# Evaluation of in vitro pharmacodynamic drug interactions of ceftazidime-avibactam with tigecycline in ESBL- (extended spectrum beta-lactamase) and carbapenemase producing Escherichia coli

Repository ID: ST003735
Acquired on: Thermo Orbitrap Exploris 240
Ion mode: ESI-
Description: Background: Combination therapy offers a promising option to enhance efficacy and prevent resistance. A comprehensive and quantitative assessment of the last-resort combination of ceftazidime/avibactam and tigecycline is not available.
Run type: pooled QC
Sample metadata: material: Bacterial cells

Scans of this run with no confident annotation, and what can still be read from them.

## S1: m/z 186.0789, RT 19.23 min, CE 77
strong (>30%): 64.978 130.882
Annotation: Ion formula C9H8N5-; adduct and structure open. This scan alone may not settle the call. Some main peaks are unassigned, so the spectrum may be mixed.

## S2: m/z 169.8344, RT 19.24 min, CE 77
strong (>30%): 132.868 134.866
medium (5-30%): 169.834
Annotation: Likely inorganic or metal-containing ion. This scan alone may not settle the call. Confidence 0.77.

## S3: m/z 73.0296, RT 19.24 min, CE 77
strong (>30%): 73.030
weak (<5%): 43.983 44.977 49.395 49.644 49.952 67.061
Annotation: Tentative composition C3H5O2-.

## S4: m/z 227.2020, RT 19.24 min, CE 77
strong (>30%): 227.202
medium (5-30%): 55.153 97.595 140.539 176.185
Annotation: Ion formula C14H27O2-; adduct and structure open. This scan alone may not settle the call.

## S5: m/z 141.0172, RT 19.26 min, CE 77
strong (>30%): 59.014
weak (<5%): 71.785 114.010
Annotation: Tentative composition C4H6NaO4-. Another ion of the same compound would help confirm this. Confidence 0.61.
Assigned peaks: 59.014 C2H3O2-

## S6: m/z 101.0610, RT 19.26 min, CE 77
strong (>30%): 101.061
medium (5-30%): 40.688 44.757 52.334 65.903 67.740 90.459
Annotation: Ion formula C5H9O2-; adduct and structure open. This scan alone may not settle the call.

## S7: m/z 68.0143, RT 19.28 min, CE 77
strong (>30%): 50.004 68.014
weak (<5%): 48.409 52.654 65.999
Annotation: Likely formula C3H3NO ([M-H]-, ion C3H2NO-). This scan alone may not settle the call. Confidence 0.83.
Assigned peaks: 50.004 C3N- | 68.014 precursor

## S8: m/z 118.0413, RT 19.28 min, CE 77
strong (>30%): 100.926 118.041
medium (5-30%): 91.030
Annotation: Tentative composition C6H4N3-. The spectrum may be mixed.

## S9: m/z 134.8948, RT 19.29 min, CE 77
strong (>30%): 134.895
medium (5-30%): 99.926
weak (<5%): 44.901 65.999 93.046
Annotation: Likely inorganic or metal-containing ion. This scan alone may not settle the call. Confidence 0.78. The spectrum may be mixed.

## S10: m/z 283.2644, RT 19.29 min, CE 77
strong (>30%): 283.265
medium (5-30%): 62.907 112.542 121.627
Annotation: Ion formula C18H35O2-; adduct and structure open. This scan alone may not settle the call.

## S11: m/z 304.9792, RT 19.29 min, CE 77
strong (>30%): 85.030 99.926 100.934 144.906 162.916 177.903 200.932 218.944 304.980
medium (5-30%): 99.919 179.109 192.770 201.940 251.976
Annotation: Likely inorganic or metal-containing ion. Confidence 0.80.

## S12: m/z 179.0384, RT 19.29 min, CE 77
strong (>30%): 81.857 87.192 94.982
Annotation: Tentative composition C6H11O4S-. This scan alone may not settle the call. Some main peaks are unassigned, so the spectrum may be mixed.

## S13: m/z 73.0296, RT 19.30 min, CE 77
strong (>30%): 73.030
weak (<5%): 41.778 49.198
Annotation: Tentative composition C3H5O2-. This scan alone may not settle the call.

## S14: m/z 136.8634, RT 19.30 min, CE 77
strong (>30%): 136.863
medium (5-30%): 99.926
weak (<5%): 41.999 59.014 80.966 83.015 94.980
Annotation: Likely inorganic or metal-containing ion. Confidence 0.80.

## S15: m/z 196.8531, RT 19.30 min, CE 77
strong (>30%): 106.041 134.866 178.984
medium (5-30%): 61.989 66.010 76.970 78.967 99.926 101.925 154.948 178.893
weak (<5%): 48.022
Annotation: Likely inorganic or metal-containing ion. Confidence 0.80. The spectrum may be mixed.

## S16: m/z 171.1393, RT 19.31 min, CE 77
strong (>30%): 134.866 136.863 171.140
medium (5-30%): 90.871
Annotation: Ion formula C10H19O2-; adduct and structure open. Some main peaks are unassigned, so the spectrum may be mixed. The spectrum may be mixed.

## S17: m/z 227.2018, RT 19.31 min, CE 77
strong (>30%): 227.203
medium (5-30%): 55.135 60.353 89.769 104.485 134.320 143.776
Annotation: Ion formula C14H27O2-; adduct and structure open. This scan alone may not settle the call.

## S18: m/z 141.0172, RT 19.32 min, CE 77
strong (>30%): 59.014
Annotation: Tentative composition C4H6NaO4-. Another ion of the same compound would help confirm this. Confidence 0.79.
Assigned peaks: 59.014 C2H3O2-

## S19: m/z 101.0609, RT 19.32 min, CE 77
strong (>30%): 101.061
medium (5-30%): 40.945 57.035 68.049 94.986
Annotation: Likely formula C5H10O2 ([M-H]-, ion C5H9O2-).

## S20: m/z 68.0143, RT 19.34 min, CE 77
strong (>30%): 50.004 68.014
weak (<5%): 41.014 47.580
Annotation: Likely formula C3H3NO ([M-H]-, ion C3H2NO-). Confidence 0.97.
Assigned peaks: 50.004 C3N- | 68.014 precursor

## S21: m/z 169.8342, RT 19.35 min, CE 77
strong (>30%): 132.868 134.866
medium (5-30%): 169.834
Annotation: Likely inorganic or metal-containing ion. This scan alone may not settle the call. Confidence 0.78.

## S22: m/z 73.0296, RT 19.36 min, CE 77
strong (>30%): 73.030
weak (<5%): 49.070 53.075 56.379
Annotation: Ion formula C3H5O2-; adduct and structure open. This scan alone may not settle the call.

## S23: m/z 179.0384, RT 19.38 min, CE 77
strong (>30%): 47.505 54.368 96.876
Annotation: Tentative composition C6H11O4S-. This scan alone may not settle the call. Some main peaks are unassigned, so the spectrum may be mixed.

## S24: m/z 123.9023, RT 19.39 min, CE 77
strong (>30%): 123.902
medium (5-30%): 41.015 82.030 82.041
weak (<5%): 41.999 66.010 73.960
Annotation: No confident formula. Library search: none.

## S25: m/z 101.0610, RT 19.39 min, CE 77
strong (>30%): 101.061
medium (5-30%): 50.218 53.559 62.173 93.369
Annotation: Ion formula C5H9O2-; adduct and structure open. This scan alone may not settle the call.
